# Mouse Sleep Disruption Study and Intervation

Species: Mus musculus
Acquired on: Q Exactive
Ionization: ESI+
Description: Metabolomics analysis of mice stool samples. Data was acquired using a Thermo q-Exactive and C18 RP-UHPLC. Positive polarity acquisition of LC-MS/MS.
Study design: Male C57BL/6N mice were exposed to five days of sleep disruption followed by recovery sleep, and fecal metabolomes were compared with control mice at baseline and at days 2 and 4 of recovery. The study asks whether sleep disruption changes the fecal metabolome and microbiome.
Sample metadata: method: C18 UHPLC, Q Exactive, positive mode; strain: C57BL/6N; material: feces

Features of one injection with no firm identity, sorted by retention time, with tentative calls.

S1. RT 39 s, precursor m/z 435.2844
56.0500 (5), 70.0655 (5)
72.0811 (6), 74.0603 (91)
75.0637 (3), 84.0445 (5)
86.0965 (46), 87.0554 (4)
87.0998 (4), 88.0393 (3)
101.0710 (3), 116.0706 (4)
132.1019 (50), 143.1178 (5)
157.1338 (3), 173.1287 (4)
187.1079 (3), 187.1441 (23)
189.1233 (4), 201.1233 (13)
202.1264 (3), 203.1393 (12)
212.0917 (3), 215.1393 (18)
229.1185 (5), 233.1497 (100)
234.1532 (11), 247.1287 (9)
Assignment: Tentative formulas, best first: C24H39N2O5+ 0.40. Small ions: 86.0965 C5H12N+, 74.0603 C3H8NO+, 72.0811 C4H10N+, 56.0500 C3H6N+.

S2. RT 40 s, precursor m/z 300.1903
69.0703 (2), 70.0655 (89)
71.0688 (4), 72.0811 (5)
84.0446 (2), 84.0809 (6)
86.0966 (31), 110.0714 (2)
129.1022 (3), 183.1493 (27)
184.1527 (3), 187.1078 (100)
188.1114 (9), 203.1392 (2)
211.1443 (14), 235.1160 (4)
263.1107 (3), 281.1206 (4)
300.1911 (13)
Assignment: Ion C14H26N3O4+, likely [M+H]+ of C14H25N3O4; structure open. (p = 0.99).
Peak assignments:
  m/z 70.0655 C4H8N+
  m/z 72.0811 C4H10N+
  m/z 84.0809 C5H10N+
  m/z 86.0966 C5H12N+
  m/z 183.1493 C10H19N2O+ (C4H7NO3 lost)
  m/z 187.1078 C8H15N2O3+ (C6H11NO lost)
  m/z 211.1443 C11H19N2O2+ (C3H7NO2 lost)
  m/z 300.1911 C14H26N3O4+ precursor
Chance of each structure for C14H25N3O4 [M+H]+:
  Ile-Pro-Ala, CCC(C)C(N)C(=O)N1CCCC1C(=O)NC(C)C(=O)O 16%
  Leu-Pro-Ala, CC(C)CC(N)C(=O)N1CCCC1C(=O)NC(C)C(=O)O 11%
  other 73%

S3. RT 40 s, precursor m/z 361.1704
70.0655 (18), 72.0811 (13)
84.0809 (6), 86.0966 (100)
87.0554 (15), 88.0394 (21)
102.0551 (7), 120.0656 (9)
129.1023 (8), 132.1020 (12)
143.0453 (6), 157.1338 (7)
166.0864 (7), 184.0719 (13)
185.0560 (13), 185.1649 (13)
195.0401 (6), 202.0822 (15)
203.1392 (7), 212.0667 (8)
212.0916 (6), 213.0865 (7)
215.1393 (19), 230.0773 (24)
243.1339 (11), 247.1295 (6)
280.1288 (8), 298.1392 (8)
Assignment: [M+H]+ of C14H24N4O7; a weak lead is Asn-Asp-Ile, CCC(C)C(NC(=O)C(CC(=O)O)NC(=O)C(N)CC(N)=O)C(=O)O or something close to it. (p = 0.52).
Peak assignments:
  m/z 70.0655 C4H8N+
  m/z 72.0811 C4H10N+
  m/z 84.0809 C5H10N+
  m/z 86.0966 C5H12N+
  m/z 87.0554 C3H7N2O+
  m/z 88.0394 C3H6NO2+
  m/z 102.0551 C4H8NO2+
  m/z 129.1023 C6H13N2O+
  m/z 132.1020 C6H14NO2+
  m/z 143.0453 C5H7N2O3+
  m/z 157.1338 C8H17N2O+
  m/z 166.0864 C9H12NO2+ (C5H13N3O5 lost)
  m/z 184.0719 C7H10N3O3+ (C7H15NO4 lost)
  m/z 185.0560 C7H9N2O4+ (C7H16N2O3 lost)
  m/z 185.1649 C10H21N2O+ (C4H4N2O6 lost)
  m/z 195.0401 C8H7N2O4+ (C6H18N2O3 lost)
  m/z 202.0822 C7H12N3O4+ (C7H13NO3 lost)
  m/z 203.1392 C9H19N2O3+ (C5H6N2O4 lost)
  m/z 212.0667 C8H10N3O4+ (C6H15NO3 lost)
  m/z 212.0916 C10H14NO4+ (C4H11N3O3 lost)
  m/z 213.0865 C9H13N2O4+ (C5H12N2O3 lost)
  m/z 215.1393 C10H19N2O3+ (C4H6N2O4 lost)
  m/z 230.0773 C8H12N3O5+ (C6H13NO2 lost)
  m/z 243.1339 C11H19N2O4+ (C3H6N2O3 lost)
  m/z 247.1295 C10H19N2O5+ (C4H6N2O2 lost)
  m/z 280.1288 C13H18N3O4+ (CH7NO3 lost)
  m/z 298.1392 C13H20N3O5+ (CH5NO2 lost)
Chance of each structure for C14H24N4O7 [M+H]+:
  Asn-Asp-Ile, CCC(C)C(NC(=O)C(CC(=O)O)NC(=O)C(N)CC(N)=O)C(=O)O 31%
  Asn-Asp-Leu, CC(C)CC(NC(=O)C(CC(=O)O)NC(=O)C(N)CC(N)=O)C(=O)O 6%
  other 63%

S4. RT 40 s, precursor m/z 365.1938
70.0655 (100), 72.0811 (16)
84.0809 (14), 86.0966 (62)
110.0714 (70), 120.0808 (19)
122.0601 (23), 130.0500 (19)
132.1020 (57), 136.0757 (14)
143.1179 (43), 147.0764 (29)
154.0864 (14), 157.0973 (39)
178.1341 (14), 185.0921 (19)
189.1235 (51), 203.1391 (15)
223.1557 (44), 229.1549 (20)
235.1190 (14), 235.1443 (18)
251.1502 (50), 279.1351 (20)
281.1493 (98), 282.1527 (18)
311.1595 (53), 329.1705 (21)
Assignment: Ion C15H29N2O8+, likely [M+H]+ of C15H28N2O8; structure open. (p = 0.72).
Peak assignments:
  m/z 70.0655 C4H8N+
  m/z 72.0811 C4H10N+
  m/z 84.0809 C5H10N+
  m/z 86.0966 C5H12N+
  m/z 122.0601 C7H8NO+
  m/z 130.0500 C5H8NO3+
  m/z 132.1020 C6H14NO2+
  m/z 136.0757 C8H10NO+
  m/z 143.1179 C7H15N2O+
  m/z 147.0764 C5H11N2O3+
  m/z 154.0864 C8H12NO2+
  m/z 157.0973 C7H13N2O2+
  m/z 185.0921 C8H13N2O3+ (C7H16O5 lost)
  m/z 189.1235 C8H17N2O3+ (C7H12O5 lost)
  m/z 203.1391 C9H19N2O3+ (C6H10O5 lost)
  m/z 223.1557 C13H21NO2+•
  m/z 229.1549 C11H21N2O3+ (C4H8O5 lost)
  m/z 235.1190 C10H19O6+ (C5H10N2O2 lost)
  m/z 235.1443 C13H19N2O2+ (C2H10O6 lost)
  m/z 251.1502 C11H23O6+ (C4H6N2O2 lost)
  m/z 279.1351 C14H19N2O4+ (CH10O4 lost)
  m/z 281.1493 C14H21N2O4+ (CH8O4 lost)
  m/z 311.1595 C15H23N2O5+ (3 H2O lost)
  m/z 329.1705 C15H25N2O6+ (2 H2O lost)

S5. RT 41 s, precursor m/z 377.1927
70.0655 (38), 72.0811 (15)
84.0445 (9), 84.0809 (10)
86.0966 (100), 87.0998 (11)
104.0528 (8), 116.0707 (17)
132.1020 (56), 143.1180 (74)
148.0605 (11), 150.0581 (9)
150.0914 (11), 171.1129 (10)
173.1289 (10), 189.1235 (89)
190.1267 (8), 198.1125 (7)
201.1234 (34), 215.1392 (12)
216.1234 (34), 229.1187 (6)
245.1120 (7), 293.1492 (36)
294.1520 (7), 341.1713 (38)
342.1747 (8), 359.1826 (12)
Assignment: Ion formula probably C16H29N2O8+. (p = 0.64).
Peak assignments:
  m/z 70.0655 C4H8N+
  m/z 72.0811 C4H10N+
  m/z 84.0445 C4H6NO+
  m/z 84.0809 C5H10N+
  m/z 86.0966 C5H12N+
  m/z 116.0707 C5H10NO2+
  m/z 132.1020 C6H14NO2+
  m/z 143.1180 C7H15N2O+
  m/z 148.0605 C5H10NO4+
  m/z 150.0914 C9H12NO+
  m/z 171.1129 C8H15N2O2+
  m/z 173.1289 C8H17N2O2+
  m/z 189.1235 C8H17N2O3+ (C8H12O5 lost)
  m/z 198.1125 C10H16NO3+ (C6H13NO5 lost)
  m/z 201.1234 C9H17N2O3+ (C7H12O5 lost)
  m/z 215.1392 C10H19N2O3+ (C6H10O5 lost)
  m/z 216.1234 C10H18NO4+ (C6H11NO4 lost)
  m/z 229.1187 C10H17N2O4+ (C6H12O4 lost)
  m/z 245.1120 C10H17N2O5+ (C6H12O3 lost)
  m/z 293.1492 C15H21N2O4+ (CH8O4 lost)
  m/z 341.1713 C16H25N2O6+ (2 H2O lost)
  m/z 359.1826 C16H27N2O7+ (H2O lost)

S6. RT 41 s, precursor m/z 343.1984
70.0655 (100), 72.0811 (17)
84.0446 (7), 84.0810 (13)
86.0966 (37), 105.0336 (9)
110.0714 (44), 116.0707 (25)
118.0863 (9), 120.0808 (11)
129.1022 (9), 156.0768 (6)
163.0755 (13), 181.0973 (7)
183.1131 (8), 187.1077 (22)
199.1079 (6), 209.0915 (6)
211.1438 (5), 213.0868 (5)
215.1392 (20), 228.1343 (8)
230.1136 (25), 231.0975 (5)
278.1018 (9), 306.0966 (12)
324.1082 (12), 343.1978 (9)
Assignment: [M+H]+ of C15H26N4O5; a weak lead is Leu-Asn-Pro, CC(C)CC(N)C(=O)NC(CC(N)=O)C(=O)N1CCCC1C(=O)O or something close to it. (p = 0.51).
Peak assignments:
  m/z 70.0655 C4H8N+
  m/z 72.0811 C4H10N+
  m/z 84.0446 C4H6NO+
  m/z 84.0810 C5H10N+
  m/z 86.0966 C5H12N+
  m/z 105.0336 C7H5O+
  m/z 110.0714 C5H8N3+
  m/z 116.0707 C5H10NO2+
  m/z 118.0863 C5H12NO2+
  m/z 129.1022 C6H13N2O+
  m/z 156.0768 C6H10N3O2+ (C9H17NO3 lost)
  m/z 163.0755 C10H11O2+ (C5H16N4O3 lost)
  m/z 181.0973 C9H13N2O2+ (C6H14N2O3 lost)
  m/z 183.1131 C9H15N2O2+ (C6H12N2O3 lost)
  m/z 187.1077 C8H15N2O3+ (C7H12N2O2 lost)
  m/z 199.1079 C9H15N2O3+ (C6H12N2O2 lost)
  m/z 209.0915 C10H13N2O3+ (C5H14N2O2 lost)
  m/z 211.1438 C11H19N2O2+ (C4H8N2O3 lost)
  m/z 213.0868 C9H13N2O4+ (C6H14N2O lost)
  m/z 215.1392 C10H19N2O3+ (C5H8N2O2 lost)
  m/z 228.1343 C10H18N3O3+ (C5H9NO2 lost)
  m/z 230.1136 C9H16N3O4+ (C6H11NO lost)
  m/z 231.0975 C9H15N2O5+ (C6H12N2 lost)
  m/z 343.1978 C15H27N4O5+ precursor
Chance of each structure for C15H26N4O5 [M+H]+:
  Leu-Asn-Pro, CC(C)CC(N)C(=O)NC(CC(N)=O)C(=O)N1CCCC1C(=O)O 38%
  Ile-Asn-Pro, CCC(C)C(N)C(=O)NC(CC(N)=O)C(=O)N1CCCC1C(=O)O 7%
  other 55%

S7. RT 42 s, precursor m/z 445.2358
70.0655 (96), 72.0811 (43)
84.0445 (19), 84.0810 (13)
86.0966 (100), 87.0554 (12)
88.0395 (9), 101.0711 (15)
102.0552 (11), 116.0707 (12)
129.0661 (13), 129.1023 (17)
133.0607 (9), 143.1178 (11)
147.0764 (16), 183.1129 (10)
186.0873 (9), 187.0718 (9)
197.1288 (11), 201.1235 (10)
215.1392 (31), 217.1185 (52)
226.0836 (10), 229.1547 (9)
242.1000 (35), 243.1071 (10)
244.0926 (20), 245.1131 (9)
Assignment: Tentative formulas, best first: C21H37N2O6S+ 0.16. Small ions: 147.0764 C5H11N2O3+, 129.0661 C5H9N2O2+, 116.0707 C5H10NO2+, 102.0552 C4H8NO2+, 101.0711 C4H9N2O+, 88.0395 C3H6NO2+, 87.0554 C3H7N2O+, 86.0966 C5H12N+, 84.0810 C5H10N+, 84.0445 C4H6NO+, 72.0811 C4H10N+, 70.0655 C4H8N+.

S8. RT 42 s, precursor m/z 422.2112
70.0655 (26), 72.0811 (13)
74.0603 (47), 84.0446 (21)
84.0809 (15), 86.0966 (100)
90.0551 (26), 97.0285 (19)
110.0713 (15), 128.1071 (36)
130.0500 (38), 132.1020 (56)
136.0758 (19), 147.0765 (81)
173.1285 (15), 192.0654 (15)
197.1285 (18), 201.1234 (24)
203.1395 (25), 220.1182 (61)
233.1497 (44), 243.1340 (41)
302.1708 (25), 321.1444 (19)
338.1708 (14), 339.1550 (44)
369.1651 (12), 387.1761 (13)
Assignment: Tentative formulas, best first: C17H32N3O9+ 0.18. Precursor loses H2O + NH3 to 387.1761. Small ions: 147.0765 C5H11N2O3+, 130.0500 C5H8NO3+, 90.0551 C3H8NO2+, 86.0966 C5H12N+, 84.0809 C5H10N+, 84.0446 C4H6NO+, 74.0603 C3H8NO+, 72.0811 C4H10N+, 70.0655 C4H8N+.

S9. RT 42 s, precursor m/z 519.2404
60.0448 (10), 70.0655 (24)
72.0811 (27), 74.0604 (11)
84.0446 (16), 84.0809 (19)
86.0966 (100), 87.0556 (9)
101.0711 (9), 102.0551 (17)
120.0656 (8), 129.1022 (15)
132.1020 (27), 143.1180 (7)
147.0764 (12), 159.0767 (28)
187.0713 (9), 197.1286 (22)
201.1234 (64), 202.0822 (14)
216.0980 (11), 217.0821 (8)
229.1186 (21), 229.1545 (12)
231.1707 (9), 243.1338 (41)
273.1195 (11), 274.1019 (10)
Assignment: Tentative formulas, best first: C19H39N2O14+ 0.20; C20H35N6O10+ 0.09. Small ions: 147.0764 C5H11N2O3+, 102.0551 C4H8NO2+, 101.0711 C4H9N2O+, 87.0556 C3H7N2O+, 86.0966 C5H12N+, 84.0809 C5H10N+, 84.0446 C4H6NO+, 74.0604 C3H8NO+, 72.0811 C4H10N+, 70.0655 C4H8N+, 60.0448 C2H6NO+.

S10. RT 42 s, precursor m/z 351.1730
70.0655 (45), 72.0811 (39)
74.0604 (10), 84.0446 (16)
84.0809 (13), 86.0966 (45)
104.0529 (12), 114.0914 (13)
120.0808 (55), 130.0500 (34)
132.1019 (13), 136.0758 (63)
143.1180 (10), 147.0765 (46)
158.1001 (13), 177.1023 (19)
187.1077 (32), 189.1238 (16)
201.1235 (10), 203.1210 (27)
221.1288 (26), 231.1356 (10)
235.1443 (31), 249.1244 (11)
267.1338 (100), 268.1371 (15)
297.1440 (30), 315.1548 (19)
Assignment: Small ions: 147.0765 C5H11N2O3+, 130.0500 C5H8NO3+, 86.0966 C5H12N+, 84.0809 C5H10N+, 84.0446 C4H6NO+, 74.0604 C3H8NO+, 72.0811 C4H10N+, 70.0655 C4H8N+.

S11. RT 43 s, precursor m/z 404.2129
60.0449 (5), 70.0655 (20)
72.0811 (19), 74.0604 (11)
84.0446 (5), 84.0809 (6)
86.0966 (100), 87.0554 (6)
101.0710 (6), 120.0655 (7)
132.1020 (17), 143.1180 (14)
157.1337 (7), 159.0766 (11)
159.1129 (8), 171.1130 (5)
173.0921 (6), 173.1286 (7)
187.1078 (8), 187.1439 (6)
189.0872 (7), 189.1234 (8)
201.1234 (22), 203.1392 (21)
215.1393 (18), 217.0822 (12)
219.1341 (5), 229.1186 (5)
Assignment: Small ions: 173.0921 C7H13N2O3+, 159.0766 C6H11N2O3+, 101.0710 C4H9N2O+, 87.0554 C3H7N2O+, 86.0966 C5H12N+, 84.0809 C5H10N+, 84.0446 C4H6NO+, 74.0604 C3H8NO+, 72.0811 C4H10N+, 70.0655 C4H8N+, 60.0449 C2H6NO+.

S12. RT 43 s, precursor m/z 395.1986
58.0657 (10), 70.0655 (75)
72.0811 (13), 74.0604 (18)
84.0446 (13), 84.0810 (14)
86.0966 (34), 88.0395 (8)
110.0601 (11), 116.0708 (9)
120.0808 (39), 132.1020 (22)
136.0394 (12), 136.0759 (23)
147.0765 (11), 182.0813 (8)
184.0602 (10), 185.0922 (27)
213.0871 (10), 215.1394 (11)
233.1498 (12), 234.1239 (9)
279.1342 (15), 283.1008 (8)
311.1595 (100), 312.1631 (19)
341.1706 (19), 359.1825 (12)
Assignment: Tentative formulas, best first: C20H31N2O4S+ 0.13. Small ions: 147.0765 C5H11N2O3+, 116.0708 C5H10NO2+, 88.0395 C3H6NO2+, 86.0966 C5H12N+, 84.0810 C5H10N+, 84.0446 C4H6NO+, 74.0604 C3H8NO+, 72.0811 C4H10N+, 70.0655 C4H8N+, 58.0657 C3H8N+.

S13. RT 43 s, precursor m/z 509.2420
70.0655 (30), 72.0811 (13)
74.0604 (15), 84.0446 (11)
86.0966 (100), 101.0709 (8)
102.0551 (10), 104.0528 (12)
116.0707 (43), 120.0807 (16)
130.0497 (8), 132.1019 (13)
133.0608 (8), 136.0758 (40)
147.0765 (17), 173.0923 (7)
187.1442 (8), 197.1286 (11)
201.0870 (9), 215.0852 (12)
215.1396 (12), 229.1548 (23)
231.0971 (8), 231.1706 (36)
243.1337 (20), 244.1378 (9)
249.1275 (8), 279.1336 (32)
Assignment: Ion formula probably C24H37N4O6S+. (p = 0.51).
Peak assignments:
  m/z 70.0655 C4H8N+
  m/z 72.0811 C4H10N+
  m/z 74.0604 C3H8NO+
  m/z 84.0446 C4H6NO+
  m/z 86.0966 C5H12N+
  m/z 101.0709 C4H9N2O+
  m/z 102.0551 C4H8NO2+
  m/z 104.0528 C4H10NS+
  m/z 116.0707 C5H10NO2+
  m/z 130.0497 C5H8NO3+
  m/z 132.1019 C6H14NO2+
  m/z 133.0608 C4H9N2O3+
  m/z 136.0758 C8H10NO+
  m/z 147.0765 C5H11N2O3+
  m/z 173.0923 C7H13N2O3+
  m/z 187.1442 C9H19N2O2+
  m/z 197.1286 C10H17N2O2+
  m/z 201.0870 C8H13N2O4+
  m/z 215.1396 C10H19N2O3+
  m/z 229.1548 C11H21N2O3+
  m/z 231.0971 C9H15N2O5+
  m/z 231.1706 C11H23N2O3+
  m/z 243.1337 C11H19N2O4+
  m/z 279.1336 C14H19N2O4+

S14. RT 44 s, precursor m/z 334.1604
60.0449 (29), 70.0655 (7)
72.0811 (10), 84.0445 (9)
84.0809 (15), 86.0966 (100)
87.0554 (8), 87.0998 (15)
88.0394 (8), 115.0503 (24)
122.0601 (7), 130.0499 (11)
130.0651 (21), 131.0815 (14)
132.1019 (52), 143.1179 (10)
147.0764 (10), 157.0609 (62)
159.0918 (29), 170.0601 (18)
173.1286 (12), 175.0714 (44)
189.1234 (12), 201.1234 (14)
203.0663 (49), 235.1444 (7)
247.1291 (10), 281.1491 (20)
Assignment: Ion C13H24N3O7+, likely [M+H]+ of C13H23N3O7; structure open. (p = 1.00).
Peak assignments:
  m/z 60.0449 C2H6NO+
  m/z 70.0655 C4H8N+
  m/z 72.0811 C4H10N+
  m/z 84.0445 C4H6NO+
  m/z 84.0809 C5H10N+
  m/z 86.0966 C5H12N+
  m/z 87.0554 C3H7N2O+
  m/z 88.0394 C3H6NO2+
  m/z 115.0503 C4H7N2O2+
  m/z 122.0601 C7H8NO+
  m/z 130.0499 C5H8NO3+
  m/z 130.0651 C9H8N+
  m/z 131.0815 C5H11N2O2+
  m/z 132.1019 C6H14NO2+
  m/z 143.1179 C7H15N2O+ (C6H9NO6 lost)
  m/z 147.0764 C5H11N2O3+ (C8H13NO4 lost)
  m/z 157.0609 C6H9N2O3+ (C7H15NO4 lost)
  m/z 159.0918 C10H11N2+ (C3H13NO7 lost)
  m/z 170.0601 C11H8NO+ (C2H16N2O6 lost)
  m/z 173.1286 C8H17N2O2+ (C5H7NO5 lost)
  m/z 175.0714 C6H11N2O4+ (C7H13NO3 lost)
  m/z 189.1234 C8H17N2O3+ (C5H7NO4 lost)
  m/z 201.1234 C9H17N2O3+ (C4H7NO4 lost)
  m/z 203.0663 C7H11N2O5+ (C6H13NO2 lost)
  m/z 247.1291 C10H19N2O5+ (C3H5NO2 lost)
Chance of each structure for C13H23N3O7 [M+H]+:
  Ser-Asp-Leu, CC(C)CC(NC(=O)C(CC(=O)O)NC(=O)C(N)CO)C(=O)O 6%
  Ser-Asp-Ile, CCC(C)C(NC(=O)C(CC(=O)O)NC(=O)C(N)CO)C(=O)O 5%
  other 89%

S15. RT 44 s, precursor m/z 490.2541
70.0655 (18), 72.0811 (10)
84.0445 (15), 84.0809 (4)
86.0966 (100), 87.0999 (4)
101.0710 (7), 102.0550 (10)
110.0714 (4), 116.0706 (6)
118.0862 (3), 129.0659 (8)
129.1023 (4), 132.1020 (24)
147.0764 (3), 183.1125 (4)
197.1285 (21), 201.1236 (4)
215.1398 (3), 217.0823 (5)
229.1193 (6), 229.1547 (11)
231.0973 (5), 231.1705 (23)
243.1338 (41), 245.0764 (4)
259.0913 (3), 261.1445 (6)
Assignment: Ion formula probably C20H36N5O9+. This scan alone may not settle the call. (p = 0.89).
Peak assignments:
  m/z 70.0655 C4H8N+
  m/z 72.0811 C4H10N+
  m/z 84.0445 C4H6NO+
  m/z 84.0809 C5H10N+
  m/z 86.0966 C5H12N+
  m/z 101.0710 C4H9N2O+
  m/z 102.0550 C4H8NO2+
  m/z 116.0706 C5H10NO2+
  m/z 129.0659 C5H9N2O2+
  m/z 132.1020 C6H14NO2+
  m/z 197.1285 C10H17N2O2+
  m/z 201.1236 C9H17N2O3+
  m/z 217.0823 C8H13N2O5+
  m/z 229.1193 C10H17N2O4+
  m/z 229.1547 C11H21N2O3+
  m/z 231.0973 C9H15N2O5+
  m/z 231.1705 C11H23N2O3+
  m/z 243.1338 C11H19N2O4+
  m/z 261.1445 C11H21N2O5+
